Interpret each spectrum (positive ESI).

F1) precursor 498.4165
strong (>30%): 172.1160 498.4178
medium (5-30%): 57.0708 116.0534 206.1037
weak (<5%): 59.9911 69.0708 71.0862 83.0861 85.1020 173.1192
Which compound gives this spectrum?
By mass alone: 71.0862 C5H11+, 69.0708 C5H9+, 57.0708 C4H9+. Retention time: 2 s.

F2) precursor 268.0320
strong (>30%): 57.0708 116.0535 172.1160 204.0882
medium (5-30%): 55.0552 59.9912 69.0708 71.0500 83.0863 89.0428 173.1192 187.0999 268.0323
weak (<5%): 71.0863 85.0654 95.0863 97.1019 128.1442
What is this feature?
By mass alone: 57.0708 C4H9+. Retention time: 29 s.

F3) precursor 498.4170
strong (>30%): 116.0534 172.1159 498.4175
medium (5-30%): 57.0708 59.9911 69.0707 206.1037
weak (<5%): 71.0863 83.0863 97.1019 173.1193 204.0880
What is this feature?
By mass alone: 83.0863 C6H11+, 69.0707 C5H9+, 57.0708 C4H9+. Retention time: 45 s.

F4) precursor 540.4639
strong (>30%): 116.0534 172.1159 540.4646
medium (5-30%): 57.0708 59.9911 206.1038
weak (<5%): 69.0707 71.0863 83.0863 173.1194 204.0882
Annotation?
By mass alone: 83.0863 C6H11+, 69.0707 C5H9+, 57.0708 C4H9+. Ranked ion formulas (unconfirmed): C33H66NS2+ (score 0.28, explains 92%). Retention time: 45 s.

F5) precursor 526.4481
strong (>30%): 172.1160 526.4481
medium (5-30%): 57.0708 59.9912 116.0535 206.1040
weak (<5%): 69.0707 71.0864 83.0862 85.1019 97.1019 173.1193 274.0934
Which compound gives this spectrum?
By mass alone: 83.0862 C6H11+, 69.0707 C5H9+, 57.0708 C4H9+. Retention time: 46 s.

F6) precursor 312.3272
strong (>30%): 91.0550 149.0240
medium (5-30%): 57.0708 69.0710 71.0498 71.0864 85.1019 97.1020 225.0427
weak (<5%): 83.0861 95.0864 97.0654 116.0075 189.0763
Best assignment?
By mass alone: 91.0550 C7H7+, 71.0864 C5H11+, 57.0708 C4H9+. Retention time: 113 s.

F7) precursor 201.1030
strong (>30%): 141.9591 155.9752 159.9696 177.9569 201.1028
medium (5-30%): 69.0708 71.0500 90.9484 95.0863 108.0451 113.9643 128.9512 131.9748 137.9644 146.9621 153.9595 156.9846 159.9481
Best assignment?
Assigned ions: 108.0451 C6H6NO+, 71.0500 C4H7O+, 69.0708 C5H9+. Ion formula C12H13N2O+; adduct and structure open. Some main peaks are unassigned, so the spectrum may be mixed. Retention time: 115 s.

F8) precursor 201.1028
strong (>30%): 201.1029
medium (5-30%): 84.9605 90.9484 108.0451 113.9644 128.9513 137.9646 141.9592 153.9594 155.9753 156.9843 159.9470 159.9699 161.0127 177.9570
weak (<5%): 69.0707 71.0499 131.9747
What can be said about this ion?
Ion formula C12H13N2O+; adduct and structure open. Retention time: 168 s.

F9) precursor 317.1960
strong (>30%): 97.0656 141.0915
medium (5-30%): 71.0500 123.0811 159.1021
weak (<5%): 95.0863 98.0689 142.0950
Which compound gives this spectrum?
Best ion formula, uncertain: C16H29O6+. Retention time: 247 s.

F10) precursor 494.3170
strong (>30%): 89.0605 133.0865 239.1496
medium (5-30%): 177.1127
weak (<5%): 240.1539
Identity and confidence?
Likely pentaethylene glycol, OCCOCCOCCOCCOCCO (C10H22O6, [2M+NH4]+). Likely class: Organooxygen compounds. This ion alone may not settle the call. Retention time: 315 s.

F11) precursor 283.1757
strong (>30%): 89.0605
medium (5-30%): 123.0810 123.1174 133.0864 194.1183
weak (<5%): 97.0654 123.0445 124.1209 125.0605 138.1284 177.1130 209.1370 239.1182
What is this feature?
[M+H]+ of C12H26O7; probably Hexaethylene glycol, OCCOCCOCCOCCOCCOCCO or a near isomer. Retention time: 472 s.
Possible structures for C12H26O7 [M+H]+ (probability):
0.45 Hexaethylene glycol, OCCOCCOCCOCCOCCOCCO
0.55 other

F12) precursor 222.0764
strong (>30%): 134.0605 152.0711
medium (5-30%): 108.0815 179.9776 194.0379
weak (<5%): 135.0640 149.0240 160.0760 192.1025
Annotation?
Likely formula C11H11NO4 ([M+H]+, ion C11H12NO4+). Retention time: 500 s.

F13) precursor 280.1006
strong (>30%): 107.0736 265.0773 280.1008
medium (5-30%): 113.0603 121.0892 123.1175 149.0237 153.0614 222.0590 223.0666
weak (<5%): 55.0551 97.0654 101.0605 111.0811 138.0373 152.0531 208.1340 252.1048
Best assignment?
Main product ions: 222.0590 C11H12NO2S+, 149.0237 C8H5O3+, 113.0603 C6H9O2+. Best ion formula, uncertain: C14H18NO3S+. Retention time: 516 s.

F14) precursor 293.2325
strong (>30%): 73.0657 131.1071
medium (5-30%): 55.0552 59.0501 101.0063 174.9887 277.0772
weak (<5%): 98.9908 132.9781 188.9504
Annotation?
Fragments: 131.1071 C7H15O2+, 73.0657 C4H9O+, 59.0501 C3H7O+, 55.0552 C4H7+. Likely formula C15H32O5 ([M+H]+, ion C15H33O5+). Retention time: 527 s.
Possible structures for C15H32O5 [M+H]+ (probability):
0.19 1-ethoxy-2-[2-[2-(2-methoxypropoxy)propoxy]propoxy]propane, CCOCC(C)OCC(C)OCC(C)OCC(C)OC
0.06 2-[2-[2-(2-ethoxypropoxy)propoxy]propoxy]-1-methoxypropane, CCOC(C)COC(C)COC(C)COC(C)COC
0.75 other

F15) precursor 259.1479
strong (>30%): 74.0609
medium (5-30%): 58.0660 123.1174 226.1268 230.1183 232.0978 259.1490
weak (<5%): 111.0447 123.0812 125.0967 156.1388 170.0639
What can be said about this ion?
By mass alone: 123.1174 C9H15+, 74.0609 C3H8NO+, 58.0660 C3H8N+. Ranked ion formulas (unconfirmed): C12H23N2O2S+ (score 0.52, explains 82%). Retention time: 578 s.

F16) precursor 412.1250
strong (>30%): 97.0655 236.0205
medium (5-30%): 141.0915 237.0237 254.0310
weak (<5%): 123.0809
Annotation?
By mass alone: 141.0915 C8H13O2+, 97.0655 C6H9O+. Ranked ion formulas (unconfirmed): C19H26NO5S2+ (score 0.83, explains 100%). Top candidate: [M+H]+ of C19H25NO5S2. Retention time: 587 s.

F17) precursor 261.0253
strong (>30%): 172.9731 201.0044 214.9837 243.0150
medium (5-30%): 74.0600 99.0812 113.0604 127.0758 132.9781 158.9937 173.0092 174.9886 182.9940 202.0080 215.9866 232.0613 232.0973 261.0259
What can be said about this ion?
Neutral losses: H2O to 243.0150, C2H6O to 214.9837, C2H4O2 to 201.0044. Assigned ions: 243.0150 C10H11O3S2+, 214.9837 C8H7O3S2+, 201.0044 C8H9O2S2+, 172.9731 C6H5O2S2+. Likely formula C10H12O4S2 ([M+H]+, ion C10H13O4S2+). Retention time: 591 s.

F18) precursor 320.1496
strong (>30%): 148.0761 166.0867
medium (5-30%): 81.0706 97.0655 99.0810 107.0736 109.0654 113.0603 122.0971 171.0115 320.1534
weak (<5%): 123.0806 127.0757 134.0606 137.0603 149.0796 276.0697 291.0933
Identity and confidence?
Fragments: 166.0867 C9H12NO2+, 148.0761 C9H10NO+. Likely formula C17H21NO5 ([M+H]+, ion C17H22NO5+). Retention time: 594 s.

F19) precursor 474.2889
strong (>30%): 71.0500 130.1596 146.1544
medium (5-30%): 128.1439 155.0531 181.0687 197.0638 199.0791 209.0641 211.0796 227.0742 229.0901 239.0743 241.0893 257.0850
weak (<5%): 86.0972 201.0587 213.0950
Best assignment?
By mass alone: 146.1544 C8H20NO+, 130.1596 C8H20N+, 71.0500 C4H7O+. Ranked ion formulas (unconfirmed): C24H44NO6S+ (score 0.82, explains 98%). Retention time: 606 s.

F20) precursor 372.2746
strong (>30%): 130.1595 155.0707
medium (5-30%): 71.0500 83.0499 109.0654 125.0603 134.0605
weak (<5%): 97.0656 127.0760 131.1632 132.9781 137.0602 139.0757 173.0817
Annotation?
Likely formula C20H37NO5 ([M+H]+, ion C20H38NO5+). Retention time: 611 s.

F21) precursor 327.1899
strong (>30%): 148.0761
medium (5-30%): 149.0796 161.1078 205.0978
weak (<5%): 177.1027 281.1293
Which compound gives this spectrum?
Best ion formula, uncertain: C19H24N3O2+. What was isolated is the M+1 isotope of that ion. Retention time: 615 s.

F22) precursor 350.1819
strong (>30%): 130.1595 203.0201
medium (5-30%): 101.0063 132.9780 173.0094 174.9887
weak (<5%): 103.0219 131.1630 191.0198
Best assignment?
By mass alone: 130.1595 C8H20N+. Retention time: 615 s.

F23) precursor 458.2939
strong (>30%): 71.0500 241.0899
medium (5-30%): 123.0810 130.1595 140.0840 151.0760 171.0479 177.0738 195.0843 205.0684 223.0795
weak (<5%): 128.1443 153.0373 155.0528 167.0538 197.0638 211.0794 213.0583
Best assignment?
Ranked ion formulas (unconfirmed): C24H44NO5S+ (score 0.88, explains 94%). If C24H44NO5S+: assigned ions: 123.0810 C8H11O+, 71.0500 C4H7O+. Retention time: 626 s.

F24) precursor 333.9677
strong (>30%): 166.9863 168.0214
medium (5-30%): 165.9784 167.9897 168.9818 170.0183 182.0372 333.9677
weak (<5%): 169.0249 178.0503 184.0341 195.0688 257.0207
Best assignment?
Reads as inorganic or metal-containing ion. Retention time: 784 s.

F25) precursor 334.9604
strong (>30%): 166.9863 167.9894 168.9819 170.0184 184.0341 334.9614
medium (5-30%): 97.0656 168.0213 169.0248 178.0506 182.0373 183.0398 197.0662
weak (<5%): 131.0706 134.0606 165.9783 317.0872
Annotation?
By mass alone: 97.0656 C6H9O+. Retention time: 785 s.

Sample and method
Source given for the study: environmental samples
Material: fracking fluid
Method: hydroxyl derivatization
Dataset: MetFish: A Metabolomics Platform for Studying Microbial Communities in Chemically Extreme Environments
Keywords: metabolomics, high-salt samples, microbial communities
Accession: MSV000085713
